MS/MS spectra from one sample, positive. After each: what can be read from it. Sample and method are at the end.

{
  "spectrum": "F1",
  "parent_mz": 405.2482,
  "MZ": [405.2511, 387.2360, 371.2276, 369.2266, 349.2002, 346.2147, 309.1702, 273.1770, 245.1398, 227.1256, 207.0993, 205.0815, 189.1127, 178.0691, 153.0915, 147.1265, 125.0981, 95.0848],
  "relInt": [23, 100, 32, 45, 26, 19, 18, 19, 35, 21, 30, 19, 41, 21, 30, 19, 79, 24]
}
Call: Tentative composition C21H35F2O5+. This scan alone may not settle the call. tR 258 s.

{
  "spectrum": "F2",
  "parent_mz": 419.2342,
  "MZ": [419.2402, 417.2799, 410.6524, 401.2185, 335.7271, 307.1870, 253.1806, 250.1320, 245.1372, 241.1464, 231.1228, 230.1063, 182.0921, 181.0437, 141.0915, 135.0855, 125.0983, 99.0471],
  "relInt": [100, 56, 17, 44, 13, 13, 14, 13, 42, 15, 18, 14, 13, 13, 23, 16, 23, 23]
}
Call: Fragments with one fitting formula: 141.0915 C8H13O2+. tR 258 s.

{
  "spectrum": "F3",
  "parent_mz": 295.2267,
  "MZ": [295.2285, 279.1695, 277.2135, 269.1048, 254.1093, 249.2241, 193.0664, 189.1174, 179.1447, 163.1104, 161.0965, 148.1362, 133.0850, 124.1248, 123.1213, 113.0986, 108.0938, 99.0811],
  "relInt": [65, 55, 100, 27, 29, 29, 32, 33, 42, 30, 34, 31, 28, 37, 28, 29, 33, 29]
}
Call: Ion formula C18H31O3+; adduct and structure open. tR 259 s.

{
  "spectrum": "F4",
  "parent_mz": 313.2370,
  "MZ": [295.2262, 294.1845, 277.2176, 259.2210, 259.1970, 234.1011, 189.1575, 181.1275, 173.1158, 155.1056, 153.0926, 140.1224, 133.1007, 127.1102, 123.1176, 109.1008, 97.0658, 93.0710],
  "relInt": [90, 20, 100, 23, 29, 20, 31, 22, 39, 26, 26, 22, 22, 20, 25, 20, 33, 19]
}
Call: C18H33O4+; most likely C18H32O4 as [M+H]+. No structure assigned. Some main peaks are unassigned, so the spectrum may be mixed. tR 260 s.

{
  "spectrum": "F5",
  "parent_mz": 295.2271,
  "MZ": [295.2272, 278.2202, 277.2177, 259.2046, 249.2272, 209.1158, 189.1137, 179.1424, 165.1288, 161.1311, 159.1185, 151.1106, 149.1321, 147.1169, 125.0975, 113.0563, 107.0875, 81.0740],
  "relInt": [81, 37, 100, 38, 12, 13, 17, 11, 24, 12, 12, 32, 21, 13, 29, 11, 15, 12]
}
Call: Ion formula C18H31O3+; adduct and structure open. This scan alone may not settle the call. tR 261 s.

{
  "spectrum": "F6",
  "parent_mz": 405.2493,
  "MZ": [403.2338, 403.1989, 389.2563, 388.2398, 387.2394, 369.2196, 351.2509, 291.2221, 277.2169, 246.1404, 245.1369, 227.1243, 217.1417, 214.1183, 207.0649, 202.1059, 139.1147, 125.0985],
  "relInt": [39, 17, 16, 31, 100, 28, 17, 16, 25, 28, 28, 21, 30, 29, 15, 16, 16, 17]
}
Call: Ion formula C20H37O8+; adduct and structure open. This scan alone may not settle the call. Some main peaks are unassigned, so the spectrum may be mixed. tR 261 s.

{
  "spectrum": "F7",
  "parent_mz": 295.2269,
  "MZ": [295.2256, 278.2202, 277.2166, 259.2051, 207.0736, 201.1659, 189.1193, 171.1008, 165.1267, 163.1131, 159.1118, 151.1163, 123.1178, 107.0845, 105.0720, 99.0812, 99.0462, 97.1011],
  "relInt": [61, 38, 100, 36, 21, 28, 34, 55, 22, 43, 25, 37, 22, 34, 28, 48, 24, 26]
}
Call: Ion formula C18H31O3+; adduct and structure open. tR 262 s.

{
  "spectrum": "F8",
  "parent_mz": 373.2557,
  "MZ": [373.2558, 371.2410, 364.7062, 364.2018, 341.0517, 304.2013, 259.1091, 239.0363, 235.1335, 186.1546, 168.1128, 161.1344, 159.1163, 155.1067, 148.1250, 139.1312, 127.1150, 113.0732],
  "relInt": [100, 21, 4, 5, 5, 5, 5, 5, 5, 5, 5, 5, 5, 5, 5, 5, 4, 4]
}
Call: Fragments with one fitting formula: 159.1163 C12H15+. tR 263 s.

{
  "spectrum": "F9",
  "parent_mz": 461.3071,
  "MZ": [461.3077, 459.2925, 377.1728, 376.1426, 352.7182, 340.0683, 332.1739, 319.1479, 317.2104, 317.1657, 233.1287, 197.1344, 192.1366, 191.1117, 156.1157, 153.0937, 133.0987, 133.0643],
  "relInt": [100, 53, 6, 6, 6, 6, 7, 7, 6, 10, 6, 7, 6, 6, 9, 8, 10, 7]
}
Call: No annotation. tR 269 s.

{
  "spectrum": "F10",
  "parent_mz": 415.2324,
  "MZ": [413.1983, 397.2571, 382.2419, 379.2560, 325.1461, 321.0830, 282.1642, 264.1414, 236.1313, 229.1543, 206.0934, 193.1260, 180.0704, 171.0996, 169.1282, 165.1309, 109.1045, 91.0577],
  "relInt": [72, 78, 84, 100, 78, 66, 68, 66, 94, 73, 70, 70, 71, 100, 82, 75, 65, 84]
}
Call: Tentative composition C21H35O8+. This ion alone may not settle the call. tR 272 s.

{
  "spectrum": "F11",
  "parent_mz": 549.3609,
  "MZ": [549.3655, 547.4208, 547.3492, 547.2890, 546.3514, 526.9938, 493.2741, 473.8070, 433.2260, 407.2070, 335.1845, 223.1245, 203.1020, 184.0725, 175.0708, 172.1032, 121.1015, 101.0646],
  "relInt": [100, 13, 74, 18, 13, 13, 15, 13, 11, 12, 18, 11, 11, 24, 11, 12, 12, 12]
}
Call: Fragments with one fitting formula: 121.1015 C9H13+. tR 272 s.

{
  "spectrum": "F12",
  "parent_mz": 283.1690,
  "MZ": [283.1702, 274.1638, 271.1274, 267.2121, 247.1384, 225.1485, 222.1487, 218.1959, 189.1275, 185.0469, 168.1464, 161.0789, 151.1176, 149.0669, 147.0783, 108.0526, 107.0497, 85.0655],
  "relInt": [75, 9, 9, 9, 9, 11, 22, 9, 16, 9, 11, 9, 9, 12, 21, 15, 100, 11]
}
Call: Tentative composition C19H23O2+. tR 273 s.
Annotated peaks: 283.1702 C19H23O2+ (precursor); 189.1275 C13H17O+; 107.0497 C7H7O+; 85.0655 C5H9O+

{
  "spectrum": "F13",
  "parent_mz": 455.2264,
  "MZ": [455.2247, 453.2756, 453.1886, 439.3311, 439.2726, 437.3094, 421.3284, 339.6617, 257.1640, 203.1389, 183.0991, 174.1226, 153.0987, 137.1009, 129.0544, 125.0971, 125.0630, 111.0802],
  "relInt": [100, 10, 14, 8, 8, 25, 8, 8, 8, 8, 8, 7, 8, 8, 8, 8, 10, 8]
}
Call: Ion formula C21H36NaO9+; adduct and structure open. This ion alone may not settle the call. tR 273 s.

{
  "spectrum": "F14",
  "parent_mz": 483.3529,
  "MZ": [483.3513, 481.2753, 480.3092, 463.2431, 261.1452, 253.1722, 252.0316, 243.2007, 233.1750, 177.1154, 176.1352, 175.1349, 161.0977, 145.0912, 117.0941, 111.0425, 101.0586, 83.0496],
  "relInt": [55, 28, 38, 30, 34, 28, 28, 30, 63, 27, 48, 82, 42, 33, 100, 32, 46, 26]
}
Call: Tentative composition C24H51O9+. This scan alone may not settle the call. Some main peaks are unassigned, so the spectrum may be mixed. tR 275 s.

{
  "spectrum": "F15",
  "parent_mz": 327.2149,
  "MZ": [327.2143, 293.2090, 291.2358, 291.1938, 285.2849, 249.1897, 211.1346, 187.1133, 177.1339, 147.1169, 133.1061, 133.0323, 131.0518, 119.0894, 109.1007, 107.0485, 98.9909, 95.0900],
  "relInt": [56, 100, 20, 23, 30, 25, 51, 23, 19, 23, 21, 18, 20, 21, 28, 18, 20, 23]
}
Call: Tentative composition C18H31O5+. This scan alone may not settle the call. Some main peaks are unassigned, so the spectrum may be mixed. tR 275 s.

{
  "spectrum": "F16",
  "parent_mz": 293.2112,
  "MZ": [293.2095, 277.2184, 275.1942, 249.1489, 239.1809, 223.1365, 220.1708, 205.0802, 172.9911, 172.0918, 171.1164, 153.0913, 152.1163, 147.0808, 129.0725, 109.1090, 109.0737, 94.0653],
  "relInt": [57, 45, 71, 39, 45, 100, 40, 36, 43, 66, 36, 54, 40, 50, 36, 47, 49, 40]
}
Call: Tentative composition C18H29O3+. This scan alone may not settle the call. Some main peaks are unassigned, so the spectrum may be mixed. tR 276 s.

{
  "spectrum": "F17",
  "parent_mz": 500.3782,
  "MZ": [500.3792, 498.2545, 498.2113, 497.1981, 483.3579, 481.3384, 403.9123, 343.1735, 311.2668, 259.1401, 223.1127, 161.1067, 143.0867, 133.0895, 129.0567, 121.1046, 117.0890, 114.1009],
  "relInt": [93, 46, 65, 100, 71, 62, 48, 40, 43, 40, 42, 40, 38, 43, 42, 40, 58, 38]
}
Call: Tentative composition C24H54NO9+. The call may need more than this one scan. tR 276 s.

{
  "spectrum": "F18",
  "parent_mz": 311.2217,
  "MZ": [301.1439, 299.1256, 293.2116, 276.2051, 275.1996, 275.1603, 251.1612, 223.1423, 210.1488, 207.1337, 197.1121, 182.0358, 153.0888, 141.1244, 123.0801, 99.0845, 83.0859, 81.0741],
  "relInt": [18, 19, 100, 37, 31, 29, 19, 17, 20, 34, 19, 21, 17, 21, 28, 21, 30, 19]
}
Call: Precursor loses H2O to 293.2116, 2 H2O to 275.1996. Fragments with one fitting formula: 83.0859 C6H11+. tR 277 s.

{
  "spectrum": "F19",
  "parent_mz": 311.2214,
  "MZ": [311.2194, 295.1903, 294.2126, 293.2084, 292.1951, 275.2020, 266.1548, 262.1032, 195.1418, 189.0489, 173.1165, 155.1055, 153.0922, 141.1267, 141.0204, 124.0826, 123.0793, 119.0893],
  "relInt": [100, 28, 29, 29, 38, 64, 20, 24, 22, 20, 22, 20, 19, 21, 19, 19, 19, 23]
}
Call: C18H31O4+; most likely C18H30O4 as [M+H]+. No structure assigned. Some main peaks are unassigned, so the spectrum may be mixed. tR 278 s.

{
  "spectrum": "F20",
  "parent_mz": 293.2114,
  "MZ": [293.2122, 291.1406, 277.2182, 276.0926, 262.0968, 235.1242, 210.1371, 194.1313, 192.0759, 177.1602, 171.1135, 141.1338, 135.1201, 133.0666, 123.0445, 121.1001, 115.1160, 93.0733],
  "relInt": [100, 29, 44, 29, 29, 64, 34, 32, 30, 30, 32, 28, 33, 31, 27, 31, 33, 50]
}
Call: Tentative composition C18H29O3+. Some main peaks are unassigned, so the spectrum may be mixed. tR 278 s.

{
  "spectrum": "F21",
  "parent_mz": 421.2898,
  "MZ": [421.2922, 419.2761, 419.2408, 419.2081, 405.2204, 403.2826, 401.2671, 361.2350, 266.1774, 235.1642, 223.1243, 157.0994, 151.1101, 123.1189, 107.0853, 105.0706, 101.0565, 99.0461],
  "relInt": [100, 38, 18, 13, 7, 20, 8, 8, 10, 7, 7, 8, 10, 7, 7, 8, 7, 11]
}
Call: Fragments with one fitting formula: 107.0853 C8H11+, 105.0706 C8H9+. tR 284 s.

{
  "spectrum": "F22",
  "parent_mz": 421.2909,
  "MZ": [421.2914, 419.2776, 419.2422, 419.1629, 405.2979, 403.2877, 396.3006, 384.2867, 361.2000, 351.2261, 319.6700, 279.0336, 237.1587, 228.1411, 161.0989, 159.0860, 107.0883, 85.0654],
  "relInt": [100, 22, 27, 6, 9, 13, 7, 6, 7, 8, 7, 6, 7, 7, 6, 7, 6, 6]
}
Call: Fragments with one fitting formula: 85.0654 C5H9O+. tR 285 s.

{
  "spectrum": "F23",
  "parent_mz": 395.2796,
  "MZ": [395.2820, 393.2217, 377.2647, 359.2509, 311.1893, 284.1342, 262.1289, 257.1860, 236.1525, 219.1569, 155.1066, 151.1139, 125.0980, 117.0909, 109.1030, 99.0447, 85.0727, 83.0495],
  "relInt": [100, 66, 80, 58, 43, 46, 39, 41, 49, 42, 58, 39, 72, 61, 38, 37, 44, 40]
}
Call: Tentative composition C23H39O5+. Some main peaks are unassigned, so the spectrum may be mixed. tR 286 s.

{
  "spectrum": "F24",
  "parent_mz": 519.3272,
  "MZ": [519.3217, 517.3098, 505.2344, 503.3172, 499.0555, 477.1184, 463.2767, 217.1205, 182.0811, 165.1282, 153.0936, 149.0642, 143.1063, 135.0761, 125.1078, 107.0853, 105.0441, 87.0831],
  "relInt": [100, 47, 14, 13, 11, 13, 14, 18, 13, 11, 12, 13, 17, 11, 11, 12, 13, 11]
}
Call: Fragments with one fitting formula: 165.1282 C11H17O+, 125.1078 C7H13N2+, 107.0853 C8H11+, 105.0441 C6H5N2+. tR 286 s.

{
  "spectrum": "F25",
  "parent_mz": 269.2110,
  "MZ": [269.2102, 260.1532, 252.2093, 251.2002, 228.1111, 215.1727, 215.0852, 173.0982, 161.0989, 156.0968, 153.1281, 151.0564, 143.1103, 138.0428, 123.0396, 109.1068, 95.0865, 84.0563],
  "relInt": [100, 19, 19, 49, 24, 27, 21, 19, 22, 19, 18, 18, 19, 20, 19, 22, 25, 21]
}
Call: Tentative composition C16H29O3+. Some main peaks are unassigned, so the spectrum may be mixed. tR 287 s.

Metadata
Sample origin: Homo sapiens
Acquired on: maXis
Study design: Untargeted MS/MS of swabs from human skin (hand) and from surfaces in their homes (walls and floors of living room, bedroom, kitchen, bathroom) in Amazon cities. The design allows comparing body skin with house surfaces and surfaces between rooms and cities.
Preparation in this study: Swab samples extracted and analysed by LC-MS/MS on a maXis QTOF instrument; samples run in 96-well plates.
Material: skin of right hand
Title: Amazon skin and environmental samples
